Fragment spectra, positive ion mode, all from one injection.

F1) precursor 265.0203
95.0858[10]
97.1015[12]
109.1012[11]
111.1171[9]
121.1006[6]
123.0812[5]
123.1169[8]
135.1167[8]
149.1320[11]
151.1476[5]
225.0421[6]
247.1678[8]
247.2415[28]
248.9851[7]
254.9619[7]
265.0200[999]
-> Formula: undetermined. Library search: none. RT 1446 s.

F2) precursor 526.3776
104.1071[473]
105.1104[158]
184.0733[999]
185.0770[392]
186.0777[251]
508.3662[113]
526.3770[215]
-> Ion formula C26H55NO7P+; adduct and structure open. Class: Glycerophospholipids. The selected precursor is its M+2 isotope peak. Estimated probability 0.98. RT 1372 s.

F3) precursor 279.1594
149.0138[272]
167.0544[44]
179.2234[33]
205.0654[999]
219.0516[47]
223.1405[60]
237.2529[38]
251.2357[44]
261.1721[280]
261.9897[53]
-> Ion formula C16H23O4+; adduct and structure open. A better scan would help confirm this. Much of the strong signal is not assigned to this ion. RT 1368 s.

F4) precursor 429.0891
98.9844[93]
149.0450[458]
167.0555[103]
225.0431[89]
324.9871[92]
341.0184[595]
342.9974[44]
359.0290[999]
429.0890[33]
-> Reads as siloxane background ion. Estimated probability 0.95. RT 1535 s.

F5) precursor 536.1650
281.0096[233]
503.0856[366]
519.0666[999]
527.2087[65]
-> Reads as siloxane background ion. A better scan would help confirm this. Estimated probability 0.93. RT 1392 s.

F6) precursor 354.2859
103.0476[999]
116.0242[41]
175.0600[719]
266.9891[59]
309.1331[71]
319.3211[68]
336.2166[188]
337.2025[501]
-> Reads as siloxane background ion. A better scan would help confirm this. Estimated probability 0.93. RT 1359 s.

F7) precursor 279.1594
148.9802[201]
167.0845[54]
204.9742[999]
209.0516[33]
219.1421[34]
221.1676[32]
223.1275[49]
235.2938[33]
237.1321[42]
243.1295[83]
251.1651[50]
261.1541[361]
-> Ion formula C16H23O4+; adduct and structure open. A better scan would help confirm this. Much of the strong signal is not assigned to this ion. RT 1505 s.

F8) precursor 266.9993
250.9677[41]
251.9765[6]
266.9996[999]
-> Reads as inorganic or metal-containing ion. A better scan would help confirm this. Estimated probability 0.70. RT 1436 s.

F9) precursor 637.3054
147.1169[120] (C11H15+)
184.0737[97]
239.0471[100] (C11H12O4P+)
295.1096[47] (C15H20O4P+)
337.0241[671] (C11H15O8P2+)
393.0869[722] (C15H23O8P2+)
413.0546[37]
469.1174[269] (C21H27O8P2+ (C12H24 lost))
525.1801[908] (C25H35O8P2+ (C8H16 lost))
581.2430[999] (C29H43O8P2+ (C4H8 lost))
-> Best ion formula, uncertain: C33H51O8P2+. Estimated probability 0.58. RT 1411 s.
Possible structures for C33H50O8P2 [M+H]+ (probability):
- CC(C)(C)c1ccc(OP2(=O)OCC3(CO2)COP(=O)(Oc2ccc(C(C)(C)C)cc2C(C)(C)C)OC3)c(C(C)(C)C)c1 28%
- other 72%

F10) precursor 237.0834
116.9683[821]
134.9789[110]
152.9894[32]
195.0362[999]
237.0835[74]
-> Reads as calcium adduct ion (CaC8H21O3S+). Estimated probability 0.93. RT 1451 s.

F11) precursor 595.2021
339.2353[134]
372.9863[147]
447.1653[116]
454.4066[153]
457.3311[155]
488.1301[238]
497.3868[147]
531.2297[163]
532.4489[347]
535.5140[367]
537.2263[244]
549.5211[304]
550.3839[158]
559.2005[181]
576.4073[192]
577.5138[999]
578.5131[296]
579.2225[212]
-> Best ion formula, uncertain: C28H35O14+. Much of the strong signal is not assigned to this ion. RT 1427 s.

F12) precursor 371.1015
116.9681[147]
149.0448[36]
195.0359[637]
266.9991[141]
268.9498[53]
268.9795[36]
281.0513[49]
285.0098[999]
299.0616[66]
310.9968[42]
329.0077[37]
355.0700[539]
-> Reads as siloxane background ion. Estimated probability 0.95. RT 1467 s.

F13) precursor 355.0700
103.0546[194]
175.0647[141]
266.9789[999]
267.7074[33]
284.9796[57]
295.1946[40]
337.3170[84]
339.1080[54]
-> Reads as siloxane background ion. A better scan would help confirm this. Estimated probability 0.93. RT 1428 s.

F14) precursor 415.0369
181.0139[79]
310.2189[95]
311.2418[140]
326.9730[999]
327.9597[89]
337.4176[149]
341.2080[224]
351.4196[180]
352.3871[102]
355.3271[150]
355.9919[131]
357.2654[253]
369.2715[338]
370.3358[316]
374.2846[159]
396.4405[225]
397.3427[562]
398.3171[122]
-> Reads as inorganic or metal-containing ion. A better scan would help confirm this. Estimated probability 0.78. RT 1466 s.

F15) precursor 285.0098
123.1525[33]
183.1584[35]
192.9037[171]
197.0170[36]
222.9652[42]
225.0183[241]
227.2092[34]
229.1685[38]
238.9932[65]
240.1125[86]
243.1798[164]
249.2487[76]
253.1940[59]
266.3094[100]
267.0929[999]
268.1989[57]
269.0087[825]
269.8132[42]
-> Reads as inorganic or metal-containing ion. A better scan would help confirm this. Estimated probability 0.78. RT 1440 s.

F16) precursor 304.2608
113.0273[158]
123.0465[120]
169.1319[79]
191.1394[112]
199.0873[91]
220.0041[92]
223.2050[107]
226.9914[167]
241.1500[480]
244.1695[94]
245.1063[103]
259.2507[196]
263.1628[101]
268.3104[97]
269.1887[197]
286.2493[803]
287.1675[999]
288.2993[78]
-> Ion formula C18H35NNaO+; adduct and structure open. Another ion of the same compound would help confirm this. Much of the strong signal is not assigned to this ion. RT 1421 s.

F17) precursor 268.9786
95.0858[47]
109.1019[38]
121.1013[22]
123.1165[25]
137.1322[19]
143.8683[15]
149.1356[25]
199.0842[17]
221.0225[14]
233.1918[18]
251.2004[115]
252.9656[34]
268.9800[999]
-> Formula: undetermined. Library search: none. RT 1429 s.

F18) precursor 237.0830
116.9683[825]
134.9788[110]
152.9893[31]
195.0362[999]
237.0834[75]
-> Reads as calcium adduct ion (CaC8H21O3S+). Estimated probability 0.93. RT 1387 s.

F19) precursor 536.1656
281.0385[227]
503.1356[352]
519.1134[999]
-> Reads as siloxane background ion. A better scan would help confirm this. Estimated probability 0.93. RT 1471 s.

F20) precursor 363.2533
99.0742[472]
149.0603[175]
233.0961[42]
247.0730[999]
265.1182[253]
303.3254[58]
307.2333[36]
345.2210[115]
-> Ion formula C22H35O4+; adduct and structure open. A better scan would help confirm this. Much of the strong signal is not assigned to this ion. RT 1484 s.

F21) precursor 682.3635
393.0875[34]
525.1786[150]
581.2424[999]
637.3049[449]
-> Neutral losses: C2H7N to 637.3049. Candidate ion formulas, none certain: C35H58NO8P2+ (89% of fragment height). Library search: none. RT 1347 s.

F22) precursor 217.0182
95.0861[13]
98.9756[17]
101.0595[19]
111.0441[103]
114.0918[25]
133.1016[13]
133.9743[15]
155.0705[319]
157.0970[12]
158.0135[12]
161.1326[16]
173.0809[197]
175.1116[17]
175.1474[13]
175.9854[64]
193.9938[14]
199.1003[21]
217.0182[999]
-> Small ions: 111.0441 C6H7O2+. Formula: undetermined. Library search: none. RT 1510 s.

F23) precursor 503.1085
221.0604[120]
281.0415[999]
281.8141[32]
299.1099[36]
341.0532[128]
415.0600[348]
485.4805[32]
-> Reads as siloxane background ion. A better scan would help confirm this. Estimated probability 0.93. RT 1457 s.

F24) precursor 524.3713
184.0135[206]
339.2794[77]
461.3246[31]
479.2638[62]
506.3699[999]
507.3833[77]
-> Ion formula C26H55NO7P+; adduct and structure open. A better scan would help confirm this. Much of the strong signal is not assigned to this ion. RT 1501 s.

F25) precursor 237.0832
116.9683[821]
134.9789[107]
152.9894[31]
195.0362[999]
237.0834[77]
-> Reads as calcium adduct ion (CaC8H21O3S+). Estimated probability 0.93. RT 1516 s.

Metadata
Source: Mus musculus
Mass spectrometer: LTQ Orbitrap Velos Pro
Study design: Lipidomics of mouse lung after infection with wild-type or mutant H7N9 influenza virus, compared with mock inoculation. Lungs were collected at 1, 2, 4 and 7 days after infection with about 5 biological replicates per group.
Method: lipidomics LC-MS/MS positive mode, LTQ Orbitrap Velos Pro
Time: 7 days
Material: lung
Treatment: mock inoculation (PBS)
Project: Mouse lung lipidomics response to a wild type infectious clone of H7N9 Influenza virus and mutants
